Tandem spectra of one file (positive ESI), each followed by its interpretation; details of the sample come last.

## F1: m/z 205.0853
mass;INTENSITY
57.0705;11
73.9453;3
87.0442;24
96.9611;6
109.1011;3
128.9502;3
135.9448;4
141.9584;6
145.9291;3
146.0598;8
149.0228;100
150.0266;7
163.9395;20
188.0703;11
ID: [M+H-H2O]+ of C12H14O4; a weak lead is Monobutyl phthalate, CCCCOC(=O)c1ccccc1C(=O)O or something close to it. (p = 0.65). Retention time: 2.9 min.
Chance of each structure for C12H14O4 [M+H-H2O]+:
Monobutyl phthalate, CCCCOC(=O)c1ccccc1C(=O)O (0.29)
none of these (0.71)
Annotated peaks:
57.0705 = C4H9+
87.0442 = C4H7O2+
149.0228 = C8H5O3+ loss of C4H8

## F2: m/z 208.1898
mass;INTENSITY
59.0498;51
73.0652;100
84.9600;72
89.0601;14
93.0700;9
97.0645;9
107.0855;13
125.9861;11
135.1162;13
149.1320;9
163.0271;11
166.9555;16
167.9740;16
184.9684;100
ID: Tentative composition C10H26NO3+. This scan alone may not settle the call. Some main peaks are unassigned, so the spectrum may be mixed. Retention time: 2.9 min.

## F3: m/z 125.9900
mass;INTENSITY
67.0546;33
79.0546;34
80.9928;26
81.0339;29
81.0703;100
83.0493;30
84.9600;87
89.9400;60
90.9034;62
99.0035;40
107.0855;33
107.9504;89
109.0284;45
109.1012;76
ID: No formula scored well. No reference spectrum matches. Retention time: 2.9 min.

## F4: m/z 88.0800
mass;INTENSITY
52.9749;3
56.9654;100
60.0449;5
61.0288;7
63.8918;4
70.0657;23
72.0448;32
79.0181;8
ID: No formula scored well. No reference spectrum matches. Retention time: 3.0 min.

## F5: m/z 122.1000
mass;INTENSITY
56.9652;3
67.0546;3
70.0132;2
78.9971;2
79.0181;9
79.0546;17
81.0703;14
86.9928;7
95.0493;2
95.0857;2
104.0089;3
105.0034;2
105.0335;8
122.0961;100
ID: No formula scored well. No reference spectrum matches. Retention time: 3.0 min.

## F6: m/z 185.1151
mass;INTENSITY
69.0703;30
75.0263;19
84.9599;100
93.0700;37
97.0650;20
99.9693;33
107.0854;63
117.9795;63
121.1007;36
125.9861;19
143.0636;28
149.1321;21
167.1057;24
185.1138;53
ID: Mass differences fit H2O to 167.1057, CH2O2 + H2O to 121.1007. By mass alone: 121.1007 C9H13+. No formula scored well. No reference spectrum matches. Retention time: 3.0 min.

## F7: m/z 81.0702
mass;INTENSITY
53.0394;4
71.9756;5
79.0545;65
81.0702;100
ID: The ion is C6H9+. This scan alone may not settle the call. Retention time: 3.0 min.

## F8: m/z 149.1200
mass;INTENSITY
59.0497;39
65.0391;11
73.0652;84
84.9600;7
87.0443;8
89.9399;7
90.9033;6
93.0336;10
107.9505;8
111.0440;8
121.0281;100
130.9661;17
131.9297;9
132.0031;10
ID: No formula scored well. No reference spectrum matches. Retention time: 3.0 min.

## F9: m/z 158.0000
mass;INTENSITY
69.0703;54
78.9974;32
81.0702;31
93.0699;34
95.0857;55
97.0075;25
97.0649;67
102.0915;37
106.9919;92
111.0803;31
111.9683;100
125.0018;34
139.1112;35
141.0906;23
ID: No formula scored well. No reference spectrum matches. Retention time: 3.0 min.

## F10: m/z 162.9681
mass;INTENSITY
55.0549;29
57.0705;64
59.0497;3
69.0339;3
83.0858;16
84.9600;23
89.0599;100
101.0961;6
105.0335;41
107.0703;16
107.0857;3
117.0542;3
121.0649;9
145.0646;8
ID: No formula scored well. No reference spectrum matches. Retention time: 3.0 min.

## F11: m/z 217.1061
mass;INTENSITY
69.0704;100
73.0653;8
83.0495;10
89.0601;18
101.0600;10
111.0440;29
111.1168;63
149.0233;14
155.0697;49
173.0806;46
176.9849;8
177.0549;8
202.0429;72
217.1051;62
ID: By mass alone: 111.1168 C8H15+, 101.0600 C5H9O2+, 89.0601 C4H9O2+, 83.0495 C5H7O+, 73.0653 C4H9O+, 69.0704 C5H9+. No formula scored well. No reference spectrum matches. Retention time: 3.0 min.

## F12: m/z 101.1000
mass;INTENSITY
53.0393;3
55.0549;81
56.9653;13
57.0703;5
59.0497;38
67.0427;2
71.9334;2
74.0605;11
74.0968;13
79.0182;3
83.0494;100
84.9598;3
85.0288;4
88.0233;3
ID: No formula scored well. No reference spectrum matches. Retention time: 3.0 min.

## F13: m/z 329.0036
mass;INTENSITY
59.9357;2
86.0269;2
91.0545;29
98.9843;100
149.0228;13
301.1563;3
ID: Candidate ion formulas, none certain: C12H10O9P+ (87% of fragment height). Top candidate: [M+H]+ of C12H9O9P. Under C12H10O9P+: assigned ions: 149.0228 C8H5O3+, 98.9843 H4O4P+, 91.0545 C7H7+. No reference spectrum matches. Retention time: 3.0 min.

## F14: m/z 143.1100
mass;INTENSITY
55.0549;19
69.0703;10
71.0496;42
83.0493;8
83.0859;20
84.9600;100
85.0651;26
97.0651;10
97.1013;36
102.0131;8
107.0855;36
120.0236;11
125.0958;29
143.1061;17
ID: No formula scored well. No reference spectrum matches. Retention time: 3.0 min.

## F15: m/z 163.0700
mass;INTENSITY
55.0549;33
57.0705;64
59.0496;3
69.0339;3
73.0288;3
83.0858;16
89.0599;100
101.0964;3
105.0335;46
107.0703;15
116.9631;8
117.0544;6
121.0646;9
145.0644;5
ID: By mass alone: 117.0544 C5H9O3+, 107.0703 C4H11O3+, 89.0599 C4H9O2+. No formula scored well. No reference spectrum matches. Retention time: 3.0 min.

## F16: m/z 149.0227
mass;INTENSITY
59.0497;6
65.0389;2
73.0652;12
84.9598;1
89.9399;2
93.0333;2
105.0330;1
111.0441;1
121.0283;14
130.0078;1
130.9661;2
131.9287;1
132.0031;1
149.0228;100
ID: The ion is C8H5O3+. This scan alone may not settle the call. Retention time: 3.1 min.

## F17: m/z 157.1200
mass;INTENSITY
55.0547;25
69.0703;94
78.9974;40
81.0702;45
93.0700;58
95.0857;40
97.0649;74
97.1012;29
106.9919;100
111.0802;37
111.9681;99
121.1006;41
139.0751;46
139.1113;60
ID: The ion is C9H17O2+. (p = 0.92). Retention time: 3.1 min.
Annotated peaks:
55.0547 = C4H7+
69.0703 = C5H9+ loss of C4H8O2
81.0702 = C6H9+ loss of C3H8O2
93.0700 = C7H9+ loss of C2H8O2
95.0857 = C7H11+ loss of C2H6O2
97.0649 = C6H9O+ loss of C3H8O
97.1012 = C7H13+ loss of C2H4O2
111.0802 = C7H11O+ loss of C2H6O
121.1006 = C9H13+ loss of 2 H2O
139.1113 = C9H15O+ loss of H2O

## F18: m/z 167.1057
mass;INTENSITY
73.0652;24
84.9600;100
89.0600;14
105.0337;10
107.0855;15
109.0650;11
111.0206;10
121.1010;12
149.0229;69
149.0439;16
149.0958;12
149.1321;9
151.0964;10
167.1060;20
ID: Likely formula C10H14O2 ([M+H]+, ion C10H15O2+). Some main peaks are unassigned, so the spectrum may be mixed. Retention time: 3.1 min.

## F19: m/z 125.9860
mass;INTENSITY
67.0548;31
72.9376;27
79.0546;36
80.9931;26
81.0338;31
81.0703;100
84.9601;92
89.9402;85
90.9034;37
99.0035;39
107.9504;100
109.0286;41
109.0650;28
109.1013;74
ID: No formula scored well. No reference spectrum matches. Retention time: 3.1 min.

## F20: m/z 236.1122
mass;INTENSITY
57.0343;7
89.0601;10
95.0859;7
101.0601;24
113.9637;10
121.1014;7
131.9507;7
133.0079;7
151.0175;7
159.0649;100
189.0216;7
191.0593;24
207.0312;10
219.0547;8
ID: Tentatively triacetin, CC(=O)OCC(COC(C)=O)OC(C)=O (C9H14O6, [M+NH4]+). (p = 0.55). Retention time: 3.1 min.
Chance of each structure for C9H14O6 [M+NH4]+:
triacetin, CC(=O)OCC(COC(C)=O)OC(C)=O (0.55)
1,1-diacetyloxypropan-2-yl acetate, CC(=O)OC(C)C(OC(C)=O)OC(C)=O (0.07)
none of these (0.38)
Annotated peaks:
57.0343 = C3H5O+
89.0601 = C4H9O2+
95.0859 = C7H11+
101.0601 = C5H9O2+
159.0649 = C7H11O4+ loss of C2H7NO2

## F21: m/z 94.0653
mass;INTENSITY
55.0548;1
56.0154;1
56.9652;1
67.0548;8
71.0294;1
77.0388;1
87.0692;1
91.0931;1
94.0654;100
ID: Tentative composition C6H8N+. (p = 0.58). Retention time: 3.1 min.
Annotated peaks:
55.0548 = C4H7+ loss of C2HN
67.0548 = C5H7+ loss of HCN
77.0388 = C6H5+ loss of NH3
94.0654 = C6H8N+ precursor

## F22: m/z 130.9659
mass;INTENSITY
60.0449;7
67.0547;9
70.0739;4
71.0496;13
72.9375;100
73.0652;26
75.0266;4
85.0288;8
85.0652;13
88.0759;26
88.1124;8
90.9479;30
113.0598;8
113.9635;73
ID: Reads as iron adduct ion (FeC2H5NO2+). (p = 0.97). Retention time: 3.1 min.

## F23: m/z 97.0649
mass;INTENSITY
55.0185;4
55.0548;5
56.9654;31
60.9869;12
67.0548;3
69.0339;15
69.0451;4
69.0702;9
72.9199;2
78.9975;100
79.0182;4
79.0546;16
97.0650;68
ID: Tentative composition C6H9O+. This scan alone may not settle the call. Retention time: 3.1 min.

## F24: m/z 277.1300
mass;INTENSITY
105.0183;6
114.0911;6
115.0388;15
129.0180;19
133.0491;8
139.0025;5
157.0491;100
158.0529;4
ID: By mass alone: 115.0388 C5H7O3+, 105.0183 C3H5O4+. No formula scored well. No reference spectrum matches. Retention time: 3.1 min.

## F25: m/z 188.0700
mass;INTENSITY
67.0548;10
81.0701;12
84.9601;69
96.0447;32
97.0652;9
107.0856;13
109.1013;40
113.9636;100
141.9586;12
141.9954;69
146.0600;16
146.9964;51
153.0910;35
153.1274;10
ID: Tentative composition C11H10NO2+. Some main peaks are unassigned, so the spectrum may be mixed. Retention time: 3.1 min.

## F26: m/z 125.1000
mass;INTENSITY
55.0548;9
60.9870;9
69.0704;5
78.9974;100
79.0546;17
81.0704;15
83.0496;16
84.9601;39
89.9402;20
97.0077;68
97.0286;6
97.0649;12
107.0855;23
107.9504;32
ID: No formula scored well. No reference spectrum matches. Retention time: 3.1 min.

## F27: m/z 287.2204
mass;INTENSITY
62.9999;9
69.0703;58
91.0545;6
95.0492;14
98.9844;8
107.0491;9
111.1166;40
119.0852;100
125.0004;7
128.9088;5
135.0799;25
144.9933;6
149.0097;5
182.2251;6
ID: Likely 2,2,4-Trimethyl-1,3-pentadienol diisobutyrate, CC(C)C(=O)OCC(C)(C)C(OC(=O)C(C)C)C(C)C (C16H30O4, [M+H]+). (p = 0.80). Retention time: 3.1 min.
Chance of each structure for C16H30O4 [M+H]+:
2,2,4-Trimethyl-1,3-pentadienol diisobutyrate, CC(C)C(=O)OCC(C)(C)C(OC(=O)C(C)C)C(C)C (0.80)
none of these (0.20)
Annotated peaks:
69.0703 = C5H9+
91.0545 = C7H7+
95.0492 = C6H7O+
107.0491 = C7H7O+
111.1166 = C8H15+
119.0852 = C9H11+
135.0799 = C9H11O+

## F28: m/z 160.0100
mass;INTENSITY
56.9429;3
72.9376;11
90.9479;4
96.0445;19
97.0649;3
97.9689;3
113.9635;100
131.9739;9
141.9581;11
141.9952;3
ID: Reads as inorganic or metal-containing ion. (p = 0.80). Retention time: 3.2 min.

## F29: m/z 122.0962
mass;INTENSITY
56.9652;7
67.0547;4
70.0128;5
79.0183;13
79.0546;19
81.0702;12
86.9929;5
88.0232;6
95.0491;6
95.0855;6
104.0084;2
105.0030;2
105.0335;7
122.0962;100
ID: The ion is C8H12N+. This scan alone may not settle the call. Retention time: 3.2 min.

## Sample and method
Listed for the study as a whole: Bacteria, Fungi
Mass spectrometer: Q Exactive Plus
Preparation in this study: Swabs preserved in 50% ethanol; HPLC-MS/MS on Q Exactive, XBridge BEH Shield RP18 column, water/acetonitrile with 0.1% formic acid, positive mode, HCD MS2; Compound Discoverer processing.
Material: building material coupon swab
Setting: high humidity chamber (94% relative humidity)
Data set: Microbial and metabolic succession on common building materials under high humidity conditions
Tags: metabolomics, built environment
Accession: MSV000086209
